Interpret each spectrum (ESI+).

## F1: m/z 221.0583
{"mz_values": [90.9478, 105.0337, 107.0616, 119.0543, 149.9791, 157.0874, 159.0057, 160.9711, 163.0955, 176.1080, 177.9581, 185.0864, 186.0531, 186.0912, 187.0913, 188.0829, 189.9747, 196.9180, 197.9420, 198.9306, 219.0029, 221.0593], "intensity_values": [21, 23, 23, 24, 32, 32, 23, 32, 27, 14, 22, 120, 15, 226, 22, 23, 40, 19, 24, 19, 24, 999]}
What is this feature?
Composition C10H10ClN4+; not identified further. This scan alone may not settle the call. RT = 1.3 min

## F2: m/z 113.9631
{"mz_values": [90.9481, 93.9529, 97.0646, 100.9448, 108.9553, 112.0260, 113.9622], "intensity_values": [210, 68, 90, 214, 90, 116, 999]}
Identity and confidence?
Likely inorganic or metal-containing ion. This scan alone may not settle the call. Estimated probability 0.72. RT = 1.5 min

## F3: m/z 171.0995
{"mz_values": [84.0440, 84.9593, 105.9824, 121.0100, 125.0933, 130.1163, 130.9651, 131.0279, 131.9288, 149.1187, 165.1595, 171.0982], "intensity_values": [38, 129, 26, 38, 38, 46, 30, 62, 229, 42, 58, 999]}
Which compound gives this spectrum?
Precursor loses CH2O2 to 125.0933. Composition C7H16NaO3+; not identified further. Another ion of the same compound would help confirm this. RT = 1.6 min

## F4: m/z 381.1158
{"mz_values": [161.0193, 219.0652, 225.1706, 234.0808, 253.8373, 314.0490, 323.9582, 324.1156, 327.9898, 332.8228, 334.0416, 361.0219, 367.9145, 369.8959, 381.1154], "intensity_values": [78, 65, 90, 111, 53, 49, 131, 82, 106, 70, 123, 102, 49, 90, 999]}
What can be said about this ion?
Tentative composition C16H22NaO9+. This scan alone may not settle the call. RT = 2.0 min

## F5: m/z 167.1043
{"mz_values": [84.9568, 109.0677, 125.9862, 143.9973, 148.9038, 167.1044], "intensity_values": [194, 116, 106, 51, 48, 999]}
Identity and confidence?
Tentative composition C6H11N6+. This scan alone may not settle the call. RT = 2.2 min

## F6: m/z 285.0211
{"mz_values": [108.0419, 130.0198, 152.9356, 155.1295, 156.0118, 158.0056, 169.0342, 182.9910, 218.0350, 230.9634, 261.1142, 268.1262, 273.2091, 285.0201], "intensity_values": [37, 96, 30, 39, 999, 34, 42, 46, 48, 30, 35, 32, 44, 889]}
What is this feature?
Tentatively Sulfachloropyridazine, Nc1ccc(S(=O)(=O)Nc2ccc(Cl)nn2)cc1 (C10H9ClN4O2S, [M+H]+). Likely class: Benzene and substituted derivatives. Estimated probability 0.53. RT = 2.3 min.
Possible structures for C10H9ClN4O2S [M+H]+ (probability): Sulfachloropyridazine, Nc1ccc(S(=O)(=O)Nc2ccc(Cl)nn2)cc1 53% | Sulfaclozine, Nc1ccc(S(=O)(=O)Nc2cncc(Cl)n2)cc1 19% | not listed 28%

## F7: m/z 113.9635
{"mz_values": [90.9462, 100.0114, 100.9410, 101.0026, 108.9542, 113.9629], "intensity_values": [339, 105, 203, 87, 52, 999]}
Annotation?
Likely inorganic or metal-containing ion. This scan alone may not settle the call. Estimated probability 0.75. RT = 2.3 min

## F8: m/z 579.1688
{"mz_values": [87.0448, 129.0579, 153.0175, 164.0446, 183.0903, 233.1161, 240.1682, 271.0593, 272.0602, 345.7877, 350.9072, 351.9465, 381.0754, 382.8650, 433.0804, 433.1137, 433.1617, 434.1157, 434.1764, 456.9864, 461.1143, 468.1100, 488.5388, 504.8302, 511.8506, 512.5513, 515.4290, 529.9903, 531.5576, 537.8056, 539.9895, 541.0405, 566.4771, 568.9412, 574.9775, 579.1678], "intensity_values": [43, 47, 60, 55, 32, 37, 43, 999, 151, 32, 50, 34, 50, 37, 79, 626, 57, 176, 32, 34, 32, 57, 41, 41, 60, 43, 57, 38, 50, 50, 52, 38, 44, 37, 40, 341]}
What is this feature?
Ion C27H31O14+, likely [M+H]+ of C27H30O14; structure open. Estimated probability 0.80. RT = 2.7 min

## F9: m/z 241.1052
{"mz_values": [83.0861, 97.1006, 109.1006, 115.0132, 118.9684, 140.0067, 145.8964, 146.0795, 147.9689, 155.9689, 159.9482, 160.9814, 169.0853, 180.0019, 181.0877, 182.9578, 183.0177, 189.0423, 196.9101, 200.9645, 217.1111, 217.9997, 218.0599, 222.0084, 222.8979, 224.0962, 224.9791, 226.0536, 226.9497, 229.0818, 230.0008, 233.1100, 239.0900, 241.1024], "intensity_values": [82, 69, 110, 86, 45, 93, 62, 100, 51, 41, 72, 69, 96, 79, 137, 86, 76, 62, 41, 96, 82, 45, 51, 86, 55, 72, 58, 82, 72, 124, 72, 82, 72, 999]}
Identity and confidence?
Composition C10H18NaO5+; not identified further. Another ion of the same compound would help confirm this. RT = 2.9 min

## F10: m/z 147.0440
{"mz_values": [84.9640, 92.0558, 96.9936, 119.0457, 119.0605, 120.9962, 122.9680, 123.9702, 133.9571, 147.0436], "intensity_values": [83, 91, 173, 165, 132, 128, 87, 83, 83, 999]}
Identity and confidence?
Tentative composition C9H7O2+. RT = 3.0 min

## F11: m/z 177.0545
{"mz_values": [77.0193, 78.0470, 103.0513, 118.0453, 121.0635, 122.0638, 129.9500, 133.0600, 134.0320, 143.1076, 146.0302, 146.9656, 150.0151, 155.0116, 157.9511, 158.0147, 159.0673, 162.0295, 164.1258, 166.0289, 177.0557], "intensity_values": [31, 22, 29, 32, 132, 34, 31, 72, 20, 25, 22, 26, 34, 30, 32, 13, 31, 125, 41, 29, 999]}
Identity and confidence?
Tentatively herniarin, COc1ccc2ccc(=O)oc2c1 or a related isomer (C10H8O3, [M+H]+). RT = 3.3 min

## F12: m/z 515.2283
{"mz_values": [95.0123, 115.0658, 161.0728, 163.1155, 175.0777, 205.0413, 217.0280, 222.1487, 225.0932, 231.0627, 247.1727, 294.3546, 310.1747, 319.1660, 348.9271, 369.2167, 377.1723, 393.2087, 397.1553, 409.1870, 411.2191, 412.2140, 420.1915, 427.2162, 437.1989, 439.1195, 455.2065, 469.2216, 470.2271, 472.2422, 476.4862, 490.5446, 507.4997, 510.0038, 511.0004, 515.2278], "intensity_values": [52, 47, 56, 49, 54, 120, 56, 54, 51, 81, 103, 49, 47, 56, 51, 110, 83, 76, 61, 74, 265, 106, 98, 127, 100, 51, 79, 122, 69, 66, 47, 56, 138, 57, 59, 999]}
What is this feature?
Precursor loses CH2O2 to 469.2216, C2H4O2 to 455.2065. Tentative composition C28H35O9+. RT = 3.5 min

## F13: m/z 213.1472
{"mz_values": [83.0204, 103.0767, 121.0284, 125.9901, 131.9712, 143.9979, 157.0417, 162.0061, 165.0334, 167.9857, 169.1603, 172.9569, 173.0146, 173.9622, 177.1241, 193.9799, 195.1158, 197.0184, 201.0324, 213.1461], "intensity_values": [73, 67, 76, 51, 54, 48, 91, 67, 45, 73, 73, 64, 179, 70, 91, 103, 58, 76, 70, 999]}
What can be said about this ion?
Tentative composition C12H21O3+. This scan alone may not settle the call. RT = 3.9 min

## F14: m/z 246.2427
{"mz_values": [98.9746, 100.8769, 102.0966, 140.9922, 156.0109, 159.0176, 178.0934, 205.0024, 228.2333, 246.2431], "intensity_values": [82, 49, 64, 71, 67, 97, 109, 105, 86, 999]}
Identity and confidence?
Ion C14H32NO2+, likely [M+H]+ of C14H31NO2; structure open. RT = 4.2 min

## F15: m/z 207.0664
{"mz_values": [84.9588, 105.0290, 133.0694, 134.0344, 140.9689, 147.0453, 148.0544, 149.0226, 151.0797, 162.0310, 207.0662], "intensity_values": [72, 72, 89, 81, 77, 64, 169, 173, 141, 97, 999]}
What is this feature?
Precursor loses C2H4O2 to 147.0453. Tentative composition C11H11O4+. RT = 4.2 min

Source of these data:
Sample origin: Citrus medica
Mass spectrometer: maXis 4G
Preparation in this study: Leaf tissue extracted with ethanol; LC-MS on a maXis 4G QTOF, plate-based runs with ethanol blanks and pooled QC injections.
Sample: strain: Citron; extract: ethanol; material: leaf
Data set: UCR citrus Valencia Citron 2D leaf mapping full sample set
